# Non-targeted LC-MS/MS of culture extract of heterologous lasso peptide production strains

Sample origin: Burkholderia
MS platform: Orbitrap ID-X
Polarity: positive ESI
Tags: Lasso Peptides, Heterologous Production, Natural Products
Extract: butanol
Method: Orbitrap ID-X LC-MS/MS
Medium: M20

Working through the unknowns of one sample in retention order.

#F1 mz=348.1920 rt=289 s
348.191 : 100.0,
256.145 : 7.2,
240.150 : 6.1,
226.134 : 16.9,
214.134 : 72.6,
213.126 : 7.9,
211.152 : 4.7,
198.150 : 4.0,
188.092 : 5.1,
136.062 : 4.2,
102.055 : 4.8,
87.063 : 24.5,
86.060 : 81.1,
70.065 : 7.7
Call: Peaks explained: 214.134 C13H16N3+, 86.060 C4H8NO+. Ion formula probably C18H26N3O4+. Estimated probability 0.60.

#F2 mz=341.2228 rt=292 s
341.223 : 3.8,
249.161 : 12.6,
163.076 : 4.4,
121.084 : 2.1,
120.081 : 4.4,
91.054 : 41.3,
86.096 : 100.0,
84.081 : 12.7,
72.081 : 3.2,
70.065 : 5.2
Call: Fragments: 91.054 C7H7+, 86.096 C5H12N+. Likely formula C21H28N2O2 ([M+H]+, ion C21H29N2O2+). Estimated probability 0.83.

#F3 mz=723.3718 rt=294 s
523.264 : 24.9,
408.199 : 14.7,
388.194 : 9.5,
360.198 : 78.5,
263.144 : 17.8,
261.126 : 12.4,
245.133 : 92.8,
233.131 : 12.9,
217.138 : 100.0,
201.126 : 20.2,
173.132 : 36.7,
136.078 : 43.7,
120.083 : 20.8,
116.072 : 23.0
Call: Fragment formulas: 408.199 C16H30N3O9+, 360.198 C12H30N3O9+, 263.144 C19H19O+, 245.133 C19H17+, 173.132 C13H17+. Likely formula C37H50N6O9 ([M+H]+, ion C37H51N6O9+). Estimated probability 0.94.

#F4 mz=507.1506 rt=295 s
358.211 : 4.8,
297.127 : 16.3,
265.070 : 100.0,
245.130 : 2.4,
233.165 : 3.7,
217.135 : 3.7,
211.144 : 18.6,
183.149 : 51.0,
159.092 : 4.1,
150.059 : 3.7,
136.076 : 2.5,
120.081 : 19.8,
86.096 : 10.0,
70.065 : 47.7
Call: [2M+Na]+ of C12H10N4O2, probably lumichrome, Cc1cc2nc3[nH]c(=O)[nH]c(=O)c3nc2cc1C. This ion alone may not settle the call. Estimated probability 0.88.

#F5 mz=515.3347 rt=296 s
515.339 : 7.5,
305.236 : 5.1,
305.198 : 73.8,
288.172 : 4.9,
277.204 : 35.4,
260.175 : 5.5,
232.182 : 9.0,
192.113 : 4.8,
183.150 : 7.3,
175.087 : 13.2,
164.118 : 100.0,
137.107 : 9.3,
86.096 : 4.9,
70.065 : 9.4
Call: Formula candidates: C27H43N6O4+ (score 0.10, explains 94%). Low-mass fragments fit 164.118 C9H14N3+, 137.107 C8H13N2+, 70.065 C4H8N+.

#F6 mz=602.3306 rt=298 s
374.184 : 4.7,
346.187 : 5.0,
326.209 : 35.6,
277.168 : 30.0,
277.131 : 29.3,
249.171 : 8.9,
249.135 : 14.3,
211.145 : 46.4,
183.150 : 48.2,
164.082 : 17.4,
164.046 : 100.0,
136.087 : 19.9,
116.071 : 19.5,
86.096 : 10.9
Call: Ion formula probably C29H44N7O7+. This ion alone may not settle the call. Estimated probability 0.69.

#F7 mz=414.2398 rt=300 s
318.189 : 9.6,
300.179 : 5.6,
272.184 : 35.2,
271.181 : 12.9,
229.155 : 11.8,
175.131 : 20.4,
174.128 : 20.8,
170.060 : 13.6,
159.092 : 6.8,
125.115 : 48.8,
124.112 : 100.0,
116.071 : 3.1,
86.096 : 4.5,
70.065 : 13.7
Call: Low-mass fragments fit 174.128 C12H16N+, 159.092 C10H11N2+, 124.112 C8H14N+, 70.065 C4H8N+.

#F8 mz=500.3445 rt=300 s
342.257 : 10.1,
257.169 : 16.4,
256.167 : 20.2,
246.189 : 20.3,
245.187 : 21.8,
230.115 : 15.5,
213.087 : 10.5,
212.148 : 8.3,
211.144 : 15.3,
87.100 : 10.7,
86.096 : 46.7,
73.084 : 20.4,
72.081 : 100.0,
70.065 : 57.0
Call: Likely formula C24H45N5O6 ([M+H]+, ion C24H46N5O6+). This scan alone may not settle the call. Estimated probability 0.77.
